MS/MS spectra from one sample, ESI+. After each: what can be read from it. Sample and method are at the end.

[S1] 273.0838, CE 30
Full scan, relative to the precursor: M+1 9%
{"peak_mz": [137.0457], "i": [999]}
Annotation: Ion formula probably C10H9N8O2+. Estimated probability 0.81. Elutes at 125 s.
Peak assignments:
- 137.0457 C5H5N4O+

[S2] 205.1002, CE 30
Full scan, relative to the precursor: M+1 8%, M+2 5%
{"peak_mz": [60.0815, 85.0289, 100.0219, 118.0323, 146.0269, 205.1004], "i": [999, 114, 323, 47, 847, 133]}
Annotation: Ion formula probably C8H17N2O2S+. Likely class: Carboxylic acids and derivatives. Estimated probability 0.69. Elutes at 124 s.
Possible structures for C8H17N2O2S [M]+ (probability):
- C[N+](C)(C)CC1NC(C(=O)O)CS1 (in silico) (0.17)
- something else (0.83)
Peak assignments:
- 205.1004 C8H17N2O2S+ precursor
- 146.0269 C5H8NO2S+ loss of C3H9N
- 118.0323 C4H8NOS+ loss of C4H9NO
- 100.0219 C4H6NS+
- 85.0289 C4H5O2+
- 60.0815 C3H10N+

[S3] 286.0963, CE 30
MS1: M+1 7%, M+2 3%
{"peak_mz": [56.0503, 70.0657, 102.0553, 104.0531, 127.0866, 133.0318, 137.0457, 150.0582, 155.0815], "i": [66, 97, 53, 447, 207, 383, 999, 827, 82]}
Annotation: Tentative formulas, best first: C10H16N5O3S+, score 0.89. The first would be C10H15N5O3S as [M+H]+. Under C10H16N5O3S+: assigned ions: 155.0815 C7H11N2O2+, 150.0582 C5H12NO2S+, 137.0457 C5H5N4O+, 133.0318 C5H9O2S+, 127.0866 C6H11N2O+, 104.0531 C4H10NS+, 102.0553 C4H8NO2+, 70.0657 C4H8N+, 56.0503 C3H6N+. Elutes at 125 s.

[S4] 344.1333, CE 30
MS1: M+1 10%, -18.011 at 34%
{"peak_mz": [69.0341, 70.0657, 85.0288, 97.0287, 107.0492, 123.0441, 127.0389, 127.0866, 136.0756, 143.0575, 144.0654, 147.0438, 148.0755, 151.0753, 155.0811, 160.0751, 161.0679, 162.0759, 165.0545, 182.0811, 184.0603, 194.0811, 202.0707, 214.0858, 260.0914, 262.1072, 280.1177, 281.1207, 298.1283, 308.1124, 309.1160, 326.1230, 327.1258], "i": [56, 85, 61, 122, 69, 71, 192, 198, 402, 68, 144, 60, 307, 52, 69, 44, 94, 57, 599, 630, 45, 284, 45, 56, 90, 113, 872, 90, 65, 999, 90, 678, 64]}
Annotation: Likely N-Fructosyl tyrosine, O=C(O)C(Cc1ccc(O)cc1)NCC1(O)OC(CO)C(O)C1O or a close isomer (C15H21NO8, [M+H]+). Likely class: Carboxylic acids and derivatives. Estimated probability 0.87. Elutes at 125 s.
Possible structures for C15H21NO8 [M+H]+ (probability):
- N-Fructosyl tyrosine, O=C(O)C(Cc1ccc(O)cc1)NCC1(O)OC(CO)C(O)C1O (0.23)
- N-(1-deoxy-fructopyranos-1-yl)-tyrosine betaine, O=C(O)C(Cc1ccc(O)cc1)NCC1(O)OCC(O)C(O)C1O (0.15)
- O=C(O)C(Cc1ccc(O)cc1)NCC(=O)C(O)C(O)C(O)CO (0.03)
- something else (0.59)
Peak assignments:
- 308.1124 C15H18NO6+ loss of 2 H2O
- 298.1283 C14H20NO6+ loss of CH2O2
- 280.1177 C14H18NO5+ loss of CH2O2 + H2O
- 262.1072 C14H16NO4+ loss of CH6O4
- 260.0914 C14H14NO4+ loss of CH8O4
- 214.0858 C13H12NO2+
- 202.0707 C8H12NO5+
- 194.0811 C10H12NO3+
- 184.0603 C8H10NO4+
- 182.0811 C9H12NO3+
- 165.0545 C9H9O3+
- 162.0759 C6H12NO4+
- 160.0751 C10H10NO+
- 151.0753 C9H11O2+
- 148.0755 C9H10NO+
- 147.0438 C9H7O2+
- 144.0654 C6H10NO3+
- 136.0756 C8H10NO+
- 127.0389 C6H7O3+
- 123.0441 C7H7O2+
- 107.0492 C7H7O+
- 97.0287 C5H5O2+
- 85.0288 C4H5O2+
- 70.0657 C4H8N+
- 69.0341 C4H5O+

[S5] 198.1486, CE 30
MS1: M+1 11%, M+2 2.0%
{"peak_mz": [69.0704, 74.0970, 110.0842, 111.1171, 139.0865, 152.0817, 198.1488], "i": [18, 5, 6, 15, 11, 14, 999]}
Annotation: Ion formula probably C11H20NO2+. A better scan would help confirm this. Estimated probability 0.75. Elutes at 125 s.
Peak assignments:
- 198.1488 C11H20NO2+ precursor
- 111.1171 C8H15+ loss of C3H5NO2
- 74.0970 C4H12N+
- 69.0704 C5H9+

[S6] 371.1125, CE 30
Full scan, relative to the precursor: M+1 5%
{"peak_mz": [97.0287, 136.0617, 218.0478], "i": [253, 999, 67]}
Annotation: [M+H]+ of C13H18N6O5S, probably s-adenosyl-l-cysteine, Nc1ncnc2c1ncn2C1OC(CSCC(N)C(=O)O)C(O)C1O. Likely class: 5'-deoxyribonucleosides. Estimated probability 0.72. Elutes at 125 s.
Possible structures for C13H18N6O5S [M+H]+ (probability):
- s-adenosyl-l-cysteine, Nc1ncnc2c1ncn2C1OC(CSCC(N)C(=O)O)C(O)C1O (0.72)
- something else (0.28)
Peak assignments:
- 218.0478 C8H12NO4S+
- 136.0617 C5H6N5+ protonated adenine
- 97.0287 C5H5O2+

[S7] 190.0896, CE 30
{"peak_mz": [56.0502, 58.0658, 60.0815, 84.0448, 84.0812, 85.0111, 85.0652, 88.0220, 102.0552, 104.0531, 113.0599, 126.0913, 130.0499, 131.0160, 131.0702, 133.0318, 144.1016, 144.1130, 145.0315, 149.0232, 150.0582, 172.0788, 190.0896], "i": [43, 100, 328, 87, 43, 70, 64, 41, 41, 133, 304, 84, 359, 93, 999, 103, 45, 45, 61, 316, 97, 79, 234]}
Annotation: [M+H]+ of C7H12N2O4, probably Aceglutamide, CC(=O)NC(CCC(N)=O)C(=O)O. What was isolated is the M+1 isotope of that ion. Estimated probability 0.70. The spectrum may be mixed. Elutes at 126 s.

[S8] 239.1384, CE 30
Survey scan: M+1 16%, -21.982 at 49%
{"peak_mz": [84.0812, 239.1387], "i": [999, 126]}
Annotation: Ion formula probably C12H19N2O3+. Estimated probability 0.81. Elutes at 125 s.
Peak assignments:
- 239.1387 C12H19N2O3+ precursor
- 84.0812 C5H10N+

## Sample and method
Sample origin: Mus musculus
Mass spectrometer: Thermo Q Exactive Orbitrap
Study design: Mice underwent unilateral renal ischemia-reperfusion (UIR) or sham surgery, then received FG4592 or vehicle daily for 18 days. Kidney metabolomes at day 21 were compared to study the AKI to CKD transition and the effect of FG4592.
Treatment: unilateral ischemia-reperfusion (UIR)
Method: positive mode
Strain: C57BL/6
Time: day 21 after surgery
Material: kidney
Dataset: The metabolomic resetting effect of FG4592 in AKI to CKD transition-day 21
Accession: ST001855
